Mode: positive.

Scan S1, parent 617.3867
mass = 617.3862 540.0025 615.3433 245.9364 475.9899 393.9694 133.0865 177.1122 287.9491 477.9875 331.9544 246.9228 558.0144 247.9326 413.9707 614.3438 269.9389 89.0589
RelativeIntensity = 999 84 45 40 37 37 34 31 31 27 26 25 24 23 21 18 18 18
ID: Ion formula probably C30H58NaO11+. This scan alone may not settle the call. Observed at 257 s.

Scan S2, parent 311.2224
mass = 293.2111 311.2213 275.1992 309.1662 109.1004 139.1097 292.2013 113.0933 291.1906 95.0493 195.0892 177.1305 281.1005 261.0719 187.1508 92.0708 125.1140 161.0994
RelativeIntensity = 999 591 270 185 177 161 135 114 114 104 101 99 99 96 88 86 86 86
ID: Composition C18H31O4+; not identified further. This scan alone may not settle the call. Confidence 0.94. Observed at 254 s.
Assigned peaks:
- 95.0493 C6H7O+
- 109.1004 C8H13+
- 293.2111 C18H29O3+ loss of H2O
- 311.2213 precursor

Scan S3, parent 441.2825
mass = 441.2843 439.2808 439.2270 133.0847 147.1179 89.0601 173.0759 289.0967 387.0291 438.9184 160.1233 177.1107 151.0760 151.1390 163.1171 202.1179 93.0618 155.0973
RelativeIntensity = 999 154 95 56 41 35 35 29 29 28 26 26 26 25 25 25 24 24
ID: Low-mass fragments fit 151.0760 C9H11O2+, 89.0601 C4H9O2+. Commonly read as 89.0601 (polyethylene glycol unit), though other structures fit. Observed at 248 s.

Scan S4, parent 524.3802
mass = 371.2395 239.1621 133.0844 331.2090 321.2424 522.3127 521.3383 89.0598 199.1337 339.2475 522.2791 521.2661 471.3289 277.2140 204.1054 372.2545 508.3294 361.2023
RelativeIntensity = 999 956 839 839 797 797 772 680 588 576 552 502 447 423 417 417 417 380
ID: Low-mass fragments fit 89.0598 C4H9O2+. Commonly read as 89.0598 (polyethylene glycol unit), though other structures fit. Observed at 252 s.

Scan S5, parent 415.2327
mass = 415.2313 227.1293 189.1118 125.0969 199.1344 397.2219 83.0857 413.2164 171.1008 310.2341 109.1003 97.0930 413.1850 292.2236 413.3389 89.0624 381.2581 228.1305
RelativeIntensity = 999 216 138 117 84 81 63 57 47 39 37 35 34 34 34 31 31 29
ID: Composition C21H35O8+; not identified further. Another ion of the same compound would help confirm this. Observed at 248 s.

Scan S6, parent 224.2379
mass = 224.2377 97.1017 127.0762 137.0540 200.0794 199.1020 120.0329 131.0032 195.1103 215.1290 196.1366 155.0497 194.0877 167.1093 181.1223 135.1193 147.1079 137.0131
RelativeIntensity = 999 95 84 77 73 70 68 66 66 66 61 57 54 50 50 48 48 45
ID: Ion formula probably C15H30N+. This scan alone may not settle the call. Observed at 250 s.

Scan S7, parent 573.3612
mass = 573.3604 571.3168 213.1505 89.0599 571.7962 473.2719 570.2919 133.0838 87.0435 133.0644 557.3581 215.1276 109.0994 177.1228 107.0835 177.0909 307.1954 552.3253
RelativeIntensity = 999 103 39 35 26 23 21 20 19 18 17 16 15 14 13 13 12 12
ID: Low-mass fragments fit 89.0599 C4H9O2+, 87.0435 C4H7O2+. Commonly read as 89.0599 (polyethylene glycol unit), though other structures fit. Observed at 253 s.

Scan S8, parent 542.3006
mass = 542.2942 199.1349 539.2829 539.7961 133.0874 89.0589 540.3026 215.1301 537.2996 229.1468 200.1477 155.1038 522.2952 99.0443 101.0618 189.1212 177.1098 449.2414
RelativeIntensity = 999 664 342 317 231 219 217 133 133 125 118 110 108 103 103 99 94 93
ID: Mass differences fit HF to 522.2952. Low-mass fragments fit 99.0443 C5H7O2+. Observed at 246 s.
